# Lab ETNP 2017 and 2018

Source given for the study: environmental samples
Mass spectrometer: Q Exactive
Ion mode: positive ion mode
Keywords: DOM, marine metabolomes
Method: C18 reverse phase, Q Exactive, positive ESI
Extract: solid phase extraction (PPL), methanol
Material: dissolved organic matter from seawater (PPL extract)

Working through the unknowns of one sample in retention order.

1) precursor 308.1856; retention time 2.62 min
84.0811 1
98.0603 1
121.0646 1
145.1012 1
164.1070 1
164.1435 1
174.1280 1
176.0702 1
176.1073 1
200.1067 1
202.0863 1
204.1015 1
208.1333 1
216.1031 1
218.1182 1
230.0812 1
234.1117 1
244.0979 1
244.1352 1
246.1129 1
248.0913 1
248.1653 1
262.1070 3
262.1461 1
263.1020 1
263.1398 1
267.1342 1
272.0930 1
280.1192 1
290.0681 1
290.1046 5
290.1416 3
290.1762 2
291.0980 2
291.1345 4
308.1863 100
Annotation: Tentative composition C17H26NO4+. A better scan would help confirm this.

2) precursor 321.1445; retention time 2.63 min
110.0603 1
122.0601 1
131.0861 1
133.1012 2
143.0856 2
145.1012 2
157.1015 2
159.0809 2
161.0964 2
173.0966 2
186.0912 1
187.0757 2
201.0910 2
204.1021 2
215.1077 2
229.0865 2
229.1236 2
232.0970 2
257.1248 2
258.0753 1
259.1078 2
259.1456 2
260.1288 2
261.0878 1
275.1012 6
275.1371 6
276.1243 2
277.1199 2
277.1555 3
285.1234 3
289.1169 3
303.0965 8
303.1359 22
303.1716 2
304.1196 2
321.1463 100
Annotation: Tentative composition C16H21N2O5+. A better scan would help confirm this.

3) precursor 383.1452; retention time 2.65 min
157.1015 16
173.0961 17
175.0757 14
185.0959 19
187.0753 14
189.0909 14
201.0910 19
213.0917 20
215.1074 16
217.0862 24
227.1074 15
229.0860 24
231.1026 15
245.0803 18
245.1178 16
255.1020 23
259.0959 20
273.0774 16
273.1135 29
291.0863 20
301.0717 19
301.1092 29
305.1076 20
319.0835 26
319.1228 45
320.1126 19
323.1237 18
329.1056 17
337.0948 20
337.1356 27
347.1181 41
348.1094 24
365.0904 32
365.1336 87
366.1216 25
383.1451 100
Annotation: Tentative composition C17H23N2O8+. (p = 0.66)

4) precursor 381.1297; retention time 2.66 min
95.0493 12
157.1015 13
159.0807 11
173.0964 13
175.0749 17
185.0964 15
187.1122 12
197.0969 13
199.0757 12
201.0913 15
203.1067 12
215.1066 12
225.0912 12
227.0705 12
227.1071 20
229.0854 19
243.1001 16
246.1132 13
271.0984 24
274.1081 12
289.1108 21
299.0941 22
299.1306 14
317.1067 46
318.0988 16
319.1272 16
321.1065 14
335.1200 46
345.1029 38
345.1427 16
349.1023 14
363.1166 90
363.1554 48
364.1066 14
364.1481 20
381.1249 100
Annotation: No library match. Formula: undetermined. Low-mass fragments fit 157.1015 C12H13+, 95.0493 C6H7O+.

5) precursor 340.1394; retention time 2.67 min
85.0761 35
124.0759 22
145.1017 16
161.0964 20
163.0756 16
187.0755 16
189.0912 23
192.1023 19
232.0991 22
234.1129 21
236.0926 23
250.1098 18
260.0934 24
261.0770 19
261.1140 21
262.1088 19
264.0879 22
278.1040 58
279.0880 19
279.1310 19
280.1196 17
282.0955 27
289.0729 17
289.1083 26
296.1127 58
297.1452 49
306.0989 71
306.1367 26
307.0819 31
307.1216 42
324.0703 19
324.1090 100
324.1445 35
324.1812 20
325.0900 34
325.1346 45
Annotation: Tentative composition C16H22NO7+.

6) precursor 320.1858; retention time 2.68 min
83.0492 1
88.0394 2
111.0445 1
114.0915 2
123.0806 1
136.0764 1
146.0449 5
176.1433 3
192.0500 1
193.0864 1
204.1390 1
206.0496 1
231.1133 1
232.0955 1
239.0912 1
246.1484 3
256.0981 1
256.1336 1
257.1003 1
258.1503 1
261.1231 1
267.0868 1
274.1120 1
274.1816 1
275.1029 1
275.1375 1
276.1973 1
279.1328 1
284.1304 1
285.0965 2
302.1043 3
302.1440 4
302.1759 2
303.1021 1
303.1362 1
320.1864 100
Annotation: Ion formula C18H26NO4+; adduct and structure open. A better scan would help confirm this.

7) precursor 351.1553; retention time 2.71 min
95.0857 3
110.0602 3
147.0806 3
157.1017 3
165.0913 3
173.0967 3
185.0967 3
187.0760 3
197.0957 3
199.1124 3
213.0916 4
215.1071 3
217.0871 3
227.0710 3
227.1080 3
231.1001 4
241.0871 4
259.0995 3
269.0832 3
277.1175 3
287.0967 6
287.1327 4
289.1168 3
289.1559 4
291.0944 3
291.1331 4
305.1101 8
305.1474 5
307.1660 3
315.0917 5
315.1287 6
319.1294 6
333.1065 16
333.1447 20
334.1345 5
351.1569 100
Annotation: Ion C17H23N2O6+, likely [M+H]+ of C17H22N2O6; structure open. (p = 0.80).
Candidates for C17H22N2O6 [M+H]+, with the chance of each: NC1C2C(CC(=O)O)OCC=C3CN4CCC1(C(=O)C(=O)O)C4CC32, p=0.13 | none of these, p=0.87

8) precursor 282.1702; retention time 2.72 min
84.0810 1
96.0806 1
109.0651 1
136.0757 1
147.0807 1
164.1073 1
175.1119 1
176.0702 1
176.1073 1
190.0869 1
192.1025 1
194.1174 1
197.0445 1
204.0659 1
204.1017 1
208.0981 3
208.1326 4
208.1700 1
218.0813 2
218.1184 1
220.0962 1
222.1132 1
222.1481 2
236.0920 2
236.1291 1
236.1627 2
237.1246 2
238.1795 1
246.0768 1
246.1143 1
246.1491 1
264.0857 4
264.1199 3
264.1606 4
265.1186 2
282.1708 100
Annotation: Main product ions: 264.1606 C15H22NO3+, 208.1326 C12H18NO2+. Ion C15H24NO4+, likely [M+H]+ of C15H23NO4; structure open. (p = 0.73)

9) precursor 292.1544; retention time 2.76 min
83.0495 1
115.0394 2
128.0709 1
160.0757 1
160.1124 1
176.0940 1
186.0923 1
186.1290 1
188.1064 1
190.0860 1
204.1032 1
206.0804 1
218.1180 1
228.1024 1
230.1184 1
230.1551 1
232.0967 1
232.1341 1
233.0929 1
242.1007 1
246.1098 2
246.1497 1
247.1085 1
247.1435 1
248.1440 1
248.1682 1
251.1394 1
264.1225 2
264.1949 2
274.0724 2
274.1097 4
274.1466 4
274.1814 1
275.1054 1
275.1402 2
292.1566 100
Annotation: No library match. Formula: undetermined. Precursor loses C2H4 to 264.1225, CH2O2 to 246.1497, C2H4O2 to 232.1341, C5H8O4 to 160.1124. Low-mass fragments fit 160.1124 C11H14N+, 128.0709 C6H10NO2+, 115.0394 C5H7O3+.

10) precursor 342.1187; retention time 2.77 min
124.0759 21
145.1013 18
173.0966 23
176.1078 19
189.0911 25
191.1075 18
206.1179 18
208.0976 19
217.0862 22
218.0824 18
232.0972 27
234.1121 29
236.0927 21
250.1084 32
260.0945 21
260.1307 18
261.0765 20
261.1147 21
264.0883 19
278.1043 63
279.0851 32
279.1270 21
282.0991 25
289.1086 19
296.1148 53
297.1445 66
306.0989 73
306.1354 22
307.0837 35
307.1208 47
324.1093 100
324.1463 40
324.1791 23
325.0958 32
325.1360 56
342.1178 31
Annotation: Tentative composition C15H20NO8+. Another ion of the same compound would help confirm this.

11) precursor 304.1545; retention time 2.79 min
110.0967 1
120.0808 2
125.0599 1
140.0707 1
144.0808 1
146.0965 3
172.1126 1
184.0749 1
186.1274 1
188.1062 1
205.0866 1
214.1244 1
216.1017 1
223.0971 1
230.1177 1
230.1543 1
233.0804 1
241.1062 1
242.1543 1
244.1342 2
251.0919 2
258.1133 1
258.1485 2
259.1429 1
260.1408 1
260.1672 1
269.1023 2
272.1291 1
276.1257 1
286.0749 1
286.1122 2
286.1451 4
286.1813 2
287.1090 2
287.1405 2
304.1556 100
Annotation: Ion formula C17H22NO4+; adduct and structure open. (p = 1.00)

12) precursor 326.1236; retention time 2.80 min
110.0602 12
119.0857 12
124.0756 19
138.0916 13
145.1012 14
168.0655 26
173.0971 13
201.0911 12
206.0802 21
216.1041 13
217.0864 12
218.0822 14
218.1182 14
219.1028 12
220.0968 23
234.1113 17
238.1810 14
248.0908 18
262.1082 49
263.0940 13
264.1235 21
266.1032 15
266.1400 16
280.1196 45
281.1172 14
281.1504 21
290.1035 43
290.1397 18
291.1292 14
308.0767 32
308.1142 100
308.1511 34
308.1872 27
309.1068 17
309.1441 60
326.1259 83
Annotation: Ion C15H20NO7+, likely [M+H]+ of C15H19NO7; structure open.

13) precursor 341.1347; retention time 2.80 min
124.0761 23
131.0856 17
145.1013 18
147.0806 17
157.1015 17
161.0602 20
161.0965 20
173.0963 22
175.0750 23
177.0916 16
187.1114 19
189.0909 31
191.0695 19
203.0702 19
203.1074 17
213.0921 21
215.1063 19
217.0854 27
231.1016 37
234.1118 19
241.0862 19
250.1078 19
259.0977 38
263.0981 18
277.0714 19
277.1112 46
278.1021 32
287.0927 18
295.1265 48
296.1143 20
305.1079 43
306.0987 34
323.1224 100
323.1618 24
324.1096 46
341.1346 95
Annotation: Ion formula C15H21N2O7+; adduct and structure open. (p = 0.95)

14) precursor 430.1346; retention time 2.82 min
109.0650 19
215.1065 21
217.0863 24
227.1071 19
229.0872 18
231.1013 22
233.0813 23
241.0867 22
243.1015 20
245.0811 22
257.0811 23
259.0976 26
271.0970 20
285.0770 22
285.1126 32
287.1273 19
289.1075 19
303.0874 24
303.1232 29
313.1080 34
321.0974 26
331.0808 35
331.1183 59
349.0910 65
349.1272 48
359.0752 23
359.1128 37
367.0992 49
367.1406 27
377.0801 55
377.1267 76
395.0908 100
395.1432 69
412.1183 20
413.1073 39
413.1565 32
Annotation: Ion C18H24NO11+, likely [M+NH4]+ of C18H20O11; structure open.

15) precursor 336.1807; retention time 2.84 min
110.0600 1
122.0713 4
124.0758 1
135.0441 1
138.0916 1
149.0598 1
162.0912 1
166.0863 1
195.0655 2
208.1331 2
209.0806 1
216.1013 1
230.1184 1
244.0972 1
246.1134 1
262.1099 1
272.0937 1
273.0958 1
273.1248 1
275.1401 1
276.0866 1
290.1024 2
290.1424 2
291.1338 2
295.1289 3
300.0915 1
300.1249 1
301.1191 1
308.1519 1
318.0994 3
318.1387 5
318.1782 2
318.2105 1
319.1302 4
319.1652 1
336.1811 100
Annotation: Tentative composition C18H26NO5+. A better scan would help confirm this.

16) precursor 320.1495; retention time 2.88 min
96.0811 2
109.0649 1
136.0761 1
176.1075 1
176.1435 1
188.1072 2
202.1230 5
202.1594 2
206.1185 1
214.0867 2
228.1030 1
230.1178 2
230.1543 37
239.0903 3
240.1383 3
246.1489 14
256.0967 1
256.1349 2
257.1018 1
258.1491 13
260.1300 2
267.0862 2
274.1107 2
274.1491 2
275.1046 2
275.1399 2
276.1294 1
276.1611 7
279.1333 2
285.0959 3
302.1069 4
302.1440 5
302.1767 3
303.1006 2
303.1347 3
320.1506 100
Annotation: Fragments: 258.1491 C16H20NO2+, 246.1489 C15H20NO2+, 230.1543 C15H20NO+, 202.1230 C13H16NO+. Ion C17H22NO5+, likely [M+H]+ of C17H21NO5; structure open. (p = 0.86)
